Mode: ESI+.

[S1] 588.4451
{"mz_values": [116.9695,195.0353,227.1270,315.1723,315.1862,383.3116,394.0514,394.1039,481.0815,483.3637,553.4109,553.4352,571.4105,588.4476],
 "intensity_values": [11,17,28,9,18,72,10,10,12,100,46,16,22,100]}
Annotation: Precursor loses H2O + NH3 to 553.4109. No confident formula. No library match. Observed at 3.8 min.

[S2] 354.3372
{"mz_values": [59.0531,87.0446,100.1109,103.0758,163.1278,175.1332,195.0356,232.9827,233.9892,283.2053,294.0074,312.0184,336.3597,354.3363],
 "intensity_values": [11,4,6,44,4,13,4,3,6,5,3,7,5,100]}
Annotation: Small ions: 103.0758 C5H11O2+, 87.0446 C4H7O2+. No confident formula. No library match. Observed at 3.8 min.

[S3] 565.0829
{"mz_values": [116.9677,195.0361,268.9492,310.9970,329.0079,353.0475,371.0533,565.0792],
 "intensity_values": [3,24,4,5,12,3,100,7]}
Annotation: Tentative formulas, best first: C16H27N2O16P2+ 0.12; C27H22N2O8PS+ 0.11. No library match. Observed at 3.9 min.

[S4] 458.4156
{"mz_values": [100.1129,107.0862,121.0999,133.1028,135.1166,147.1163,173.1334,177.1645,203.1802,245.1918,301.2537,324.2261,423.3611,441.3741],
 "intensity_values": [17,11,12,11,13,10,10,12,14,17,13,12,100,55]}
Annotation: Small ions: 173.1334 C13H17+, 147.1163 C11H15+, 135.1166 C10H15+, 107.0862 C8H11+, 100.1129 C6H14N+. No confident formula. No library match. Observed at 3.8 min.

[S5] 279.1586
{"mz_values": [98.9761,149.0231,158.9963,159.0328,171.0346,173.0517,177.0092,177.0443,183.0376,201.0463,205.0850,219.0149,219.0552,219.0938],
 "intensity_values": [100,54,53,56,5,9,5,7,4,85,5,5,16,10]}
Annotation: Likely calcium adduct ion: CaC10H27N2O4+. (p = 0.73). Observed at 3.8 min.

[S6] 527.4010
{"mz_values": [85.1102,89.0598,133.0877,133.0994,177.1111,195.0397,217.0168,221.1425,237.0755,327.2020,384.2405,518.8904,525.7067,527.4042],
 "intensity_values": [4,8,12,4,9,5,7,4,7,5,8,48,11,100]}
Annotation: Small ions: 89.0598 C4H9O2+. Often a marker: 89.0598 (polyethylene glycol unit); isomers are possible. No confident formula. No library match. Observed at 3.8 min.

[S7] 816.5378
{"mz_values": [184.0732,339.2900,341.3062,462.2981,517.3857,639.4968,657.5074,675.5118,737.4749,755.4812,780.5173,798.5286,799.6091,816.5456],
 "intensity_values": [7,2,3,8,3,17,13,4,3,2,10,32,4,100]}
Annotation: Ion formula probably C43H79NO11P+. (p = 0.60). Observed at 4.0 min.
Peaks:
  816.5456 C43H79NO11P+ precursor
  798.5286 C43H77NO10P+
  780.5173 C43H75NO9P+
  737.4749 C41H70O9P+
  675.5118 C41H72O5P+
  462.2981 C23H45NO6P+
  341.3062 C21H41O3+
  339.2900 C21H39O3+
  184.0732 C5H15NO4P+

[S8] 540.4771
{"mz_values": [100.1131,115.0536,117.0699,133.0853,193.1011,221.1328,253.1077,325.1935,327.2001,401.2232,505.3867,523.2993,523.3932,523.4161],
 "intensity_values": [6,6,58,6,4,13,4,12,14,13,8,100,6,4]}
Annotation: Small ions: 117.0699 C9H9+, 100.1131 C6H14N+. No confident formula. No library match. Observed at 3.9 min.

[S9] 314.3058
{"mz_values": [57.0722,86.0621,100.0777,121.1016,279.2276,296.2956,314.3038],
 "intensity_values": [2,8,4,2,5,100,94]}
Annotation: Likely formula C19H39NO2 ([M+H]+, ion C19H40NO2+). A better scan would help confirm this. (p = 0.81). Observed at 3.8 min.
Peaks:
  314.3038 C19H40NO2+ precursor
  296.2956 C19H38NO+

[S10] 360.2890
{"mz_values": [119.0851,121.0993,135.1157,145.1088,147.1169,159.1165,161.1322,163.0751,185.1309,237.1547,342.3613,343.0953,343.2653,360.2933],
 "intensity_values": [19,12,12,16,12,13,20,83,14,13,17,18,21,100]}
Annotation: Ion formula probably C23H38NO2+. (p = 0.79). Observed at 3.9 min.
Peaks:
  360.2933 C23H38NO2+ precursor
  343.2653 C23H35O2+
  163.0751 C10H11O2+
  161.1322 C12H17+
  159.1165 C12H15+
  147.1169 C11H15+
  119.0851 C9H11+

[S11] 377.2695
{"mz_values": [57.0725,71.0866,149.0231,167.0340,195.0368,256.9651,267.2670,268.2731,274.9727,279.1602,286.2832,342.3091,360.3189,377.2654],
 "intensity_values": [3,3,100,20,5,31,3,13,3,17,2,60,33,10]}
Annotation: Likely formula C23H36O4 ([M+H]+, ion C23H37O4+). Much of the strong signal is not assigned to this ion. Observed at 3.8 min.

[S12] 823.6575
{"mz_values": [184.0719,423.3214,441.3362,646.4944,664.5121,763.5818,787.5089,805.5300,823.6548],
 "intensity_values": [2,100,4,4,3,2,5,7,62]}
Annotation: Ion formula probably C54H88NaO4+. (p = 0.81). Observed at 3.9 min.
Peaks:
  823.6548 C54H88NaO4+ precursor
  423.3214 C27H44NaO2+

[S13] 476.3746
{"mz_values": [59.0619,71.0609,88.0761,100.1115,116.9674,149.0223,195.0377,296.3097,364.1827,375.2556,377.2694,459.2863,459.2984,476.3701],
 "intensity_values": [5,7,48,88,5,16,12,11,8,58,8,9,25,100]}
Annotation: Tentative formulas, best first: C29H50NO4+ 0.58. Top candidate: [M+H]+ of C29H49NO4. If C29H50NO4+: fragments: 377.2694 C23H37O4+, 375.2556 C23H35O4+, 100.1115 C6H14N+, 88.0761 C4H10NO+. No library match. Observed at 3.8 min.

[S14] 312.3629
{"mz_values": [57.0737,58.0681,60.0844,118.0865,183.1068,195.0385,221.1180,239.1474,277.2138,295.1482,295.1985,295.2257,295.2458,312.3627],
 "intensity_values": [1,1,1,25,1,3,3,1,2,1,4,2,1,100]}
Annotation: Ion formula probably C21H46N+. Observed at 4.0 min.

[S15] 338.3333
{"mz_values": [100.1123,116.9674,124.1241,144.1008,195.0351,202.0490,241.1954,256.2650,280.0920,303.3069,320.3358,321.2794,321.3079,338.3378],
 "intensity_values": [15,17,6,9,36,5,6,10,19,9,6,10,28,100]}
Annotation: Ion formula probably C22H42NO+. The selected precursor is its M+2 isotope peak. Observed at 3.9 min.

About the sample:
Source: Homo sapiens
Material: cultured liver cells
Strain: Huh-7
Method: positive mode QTOF
Study: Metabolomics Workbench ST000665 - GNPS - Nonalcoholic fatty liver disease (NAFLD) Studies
